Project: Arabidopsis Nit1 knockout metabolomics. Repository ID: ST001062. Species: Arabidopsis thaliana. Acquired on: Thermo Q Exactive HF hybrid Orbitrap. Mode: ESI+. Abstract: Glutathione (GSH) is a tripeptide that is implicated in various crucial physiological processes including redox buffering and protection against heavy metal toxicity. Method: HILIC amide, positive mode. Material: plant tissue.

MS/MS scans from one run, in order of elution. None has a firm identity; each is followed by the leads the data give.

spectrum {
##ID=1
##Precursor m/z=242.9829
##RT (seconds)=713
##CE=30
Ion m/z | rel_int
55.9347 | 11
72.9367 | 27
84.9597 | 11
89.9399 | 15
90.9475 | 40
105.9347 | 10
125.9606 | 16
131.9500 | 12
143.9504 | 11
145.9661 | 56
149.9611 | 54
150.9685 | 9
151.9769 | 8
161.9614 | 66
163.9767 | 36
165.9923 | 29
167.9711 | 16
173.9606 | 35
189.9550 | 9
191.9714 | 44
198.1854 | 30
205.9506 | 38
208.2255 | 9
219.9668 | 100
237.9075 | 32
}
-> Reads as inorganic or metal-containing ion.

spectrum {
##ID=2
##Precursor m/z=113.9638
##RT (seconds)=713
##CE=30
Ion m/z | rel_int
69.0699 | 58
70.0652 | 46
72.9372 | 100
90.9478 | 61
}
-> Probably not a sample metabolite as such: iron adduct ion, FeC2H4NO+. This scan alone may not settle the call. The spectrum may be mixed.

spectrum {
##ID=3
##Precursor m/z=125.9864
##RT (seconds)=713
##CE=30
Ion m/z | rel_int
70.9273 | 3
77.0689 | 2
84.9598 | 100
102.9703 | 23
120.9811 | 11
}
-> Probably not a sample metabolite as such: calcium adduct ion, CaC3H4NO2+.

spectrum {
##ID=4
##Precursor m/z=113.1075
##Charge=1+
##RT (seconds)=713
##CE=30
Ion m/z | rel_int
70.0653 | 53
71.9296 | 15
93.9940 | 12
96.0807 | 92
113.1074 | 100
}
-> Ion C6H13N2+, likely [M+H]+ of C6H12N2; structure open.
Annotated peaks: m/z 70.0653 C4H8N+; m/z 96.0807 C6H10N+; m/z 113.1074 precursor

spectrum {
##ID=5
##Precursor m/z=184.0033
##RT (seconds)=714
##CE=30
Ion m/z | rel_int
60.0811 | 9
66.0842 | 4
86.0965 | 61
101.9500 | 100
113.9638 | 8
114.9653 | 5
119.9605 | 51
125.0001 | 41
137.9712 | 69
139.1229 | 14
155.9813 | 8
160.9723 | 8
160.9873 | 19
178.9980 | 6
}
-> Reads as inorganic or metal-containing ion. This scan alone may not settle the call.

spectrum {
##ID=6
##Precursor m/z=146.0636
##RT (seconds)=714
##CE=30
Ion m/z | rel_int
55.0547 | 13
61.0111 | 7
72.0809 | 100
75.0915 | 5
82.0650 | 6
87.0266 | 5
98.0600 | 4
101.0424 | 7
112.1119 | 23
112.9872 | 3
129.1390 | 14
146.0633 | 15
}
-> Ion C6H12NOS+, likely [M+H]+ of C6H11NOS; structure open. The spectrum may be mixed.
Possible structures for C6H11NOS [M+H]+ (probability): 2-propan-2-yl-1,3-thiazolidin-4-one, CC(C)C1NC(=O)CS1 0.12; 6,6-dimethylthiomorpholin-3-one, CC1(C)CNC(=O)CS1 0.05; 2-propyl-1,3-thiazolidin-4-one, CCCC1NC(=O)CS1 0.04; none of these 0.79
Annotated peaks: m/z 55.0547 C4H7+; m/z 61.0111 C2H5S+; m/z 72.0809 C4H10N+; m/z 82.0650 C5H8N+; m/z 87.0266 C4H7S+; m/z 101.0424 C5H9S+; m/z 146.0633 precursor

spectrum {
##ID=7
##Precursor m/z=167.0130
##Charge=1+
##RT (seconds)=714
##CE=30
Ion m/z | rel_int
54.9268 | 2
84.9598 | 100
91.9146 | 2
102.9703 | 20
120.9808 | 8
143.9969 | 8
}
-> Reads as inorganic or metal-containing ion.

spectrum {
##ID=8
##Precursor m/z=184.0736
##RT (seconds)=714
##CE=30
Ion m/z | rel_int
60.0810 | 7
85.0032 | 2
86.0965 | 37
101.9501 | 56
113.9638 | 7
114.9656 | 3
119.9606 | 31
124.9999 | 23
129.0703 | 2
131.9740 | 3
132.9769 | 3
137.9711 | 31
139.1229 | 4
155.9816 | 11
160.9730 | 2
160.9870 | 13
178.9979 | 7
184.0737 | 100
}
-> Composition C5H15NO4P+; not identified further. The spectrum may be mixed.

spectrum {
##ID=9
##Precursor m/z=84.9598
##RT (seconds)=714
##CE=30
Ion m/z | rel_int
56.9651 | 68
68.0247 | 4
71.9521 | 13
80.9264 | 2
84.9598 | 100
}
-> Reads as inorganic or metal-containing ion. This scan alone may not settle the call.

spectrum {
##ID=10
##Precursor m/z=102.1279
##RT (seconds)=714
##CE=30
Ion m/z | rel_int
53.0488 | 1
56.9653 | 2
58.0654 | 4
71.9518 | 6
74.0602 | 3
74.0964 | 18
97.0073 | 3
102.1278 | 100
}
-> Ion C6H16N+, likely [M+H]+ of C6H15N; structure open. This scan alone may not settle the call.
Possible structures for C6H15N [M+H]+ (probability): Triethylamine, CCN(CC)CC 0.44; hexylamine, CCCCCCN 0.14; 1,3-Dimethylbutylamine, CC(C)CC(C)N 0.05; none of these 0.37
Annotated peaks: m/z 58.0654 C3H8N+; m/z 74.0964 C4H12N+; m/z 102.1278 precursor

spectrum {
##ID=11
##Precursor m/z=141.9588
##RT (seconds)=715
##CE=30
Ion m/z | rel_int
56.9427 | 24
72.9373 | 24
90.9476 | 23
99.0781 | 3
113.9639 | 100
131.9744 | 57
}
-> Reads as inorganic or metal-containing ion.

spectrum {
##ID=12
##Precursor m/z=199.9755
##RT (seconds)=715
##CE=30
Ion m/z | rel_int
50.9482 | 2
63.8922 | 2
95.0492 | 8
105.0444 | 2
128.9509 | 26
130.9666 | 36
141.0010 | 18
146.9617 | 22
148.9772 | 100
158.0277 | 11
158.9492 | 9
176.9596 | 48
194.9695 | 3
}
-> Reads as inorganic or metal-containing ion.

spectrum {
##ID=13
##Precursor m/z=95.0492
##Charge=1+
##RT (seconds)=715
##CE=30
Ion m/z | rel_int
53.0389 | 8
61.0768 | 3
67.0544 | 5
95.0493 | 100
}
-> Ion C6H7O+, likely [M+H]+ of C6H6O; structure open.
Possible structures for C6H6O [M+H]+ (probability): Phenol, Oc1ccccc1 0.32; bicyclo[2.2.0]hex-5-en-2-one, O=C1CC2C=CC12 0.09; hex-5-en-3-yn-2-one, C=CC#CC(C)=O 0.04; none of these 0.55
Annotated peaks: m/z 53.0389 C4H5+; m/z 67.0544 C5H7+; m/z 95.0493 precursor

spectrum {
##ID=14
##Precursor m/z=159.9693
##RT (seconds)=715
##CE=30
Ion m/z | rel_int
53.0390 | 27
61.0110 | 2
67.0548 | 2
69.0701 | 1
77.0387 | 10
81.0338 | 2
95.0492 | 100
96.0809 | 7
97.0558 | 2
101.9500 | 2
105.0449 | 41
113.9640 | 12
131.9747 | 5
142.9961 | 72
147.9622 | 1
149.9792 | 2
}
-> Precursor loses CH2O2 to 113.9640.

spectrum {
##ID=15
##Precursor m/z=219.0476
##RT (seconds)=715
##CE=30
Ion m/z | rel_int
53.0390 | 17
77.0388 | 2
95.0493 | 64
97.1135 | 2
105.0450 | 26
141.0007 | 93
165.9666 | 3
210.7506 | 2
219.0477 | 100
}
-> Likely Diphenylsulfone, O=S(=O)(c1ccccc1)c1ccccc1 (C12H10O2S, [M+H]+).
Possible structures for C12H10O2S [M+H]+ (probability): Diphenylsulfone, O=S(=O)(c1ccccc1)c1ccccc1 0.90; none of these 0.10
Annotated peaks: m/z 53.0390 C4H5+; m/z 95.0493 C6H7O+; m/z 141.0007 C6H5O2S+ from *S(=O)(=O)c1ccccc1; m/z 219.0477 precursor

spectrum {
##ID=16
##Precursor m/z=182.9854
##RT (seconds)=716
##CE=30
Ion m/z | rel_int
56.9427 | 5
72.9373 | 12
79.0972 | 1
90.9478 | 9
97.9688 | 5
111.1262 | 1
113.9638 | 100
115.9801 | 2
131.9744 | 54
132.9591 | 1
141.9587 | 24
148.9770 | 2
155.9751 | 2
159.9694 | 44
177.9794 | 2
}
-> Reads as inorganic or metal-containing ion.
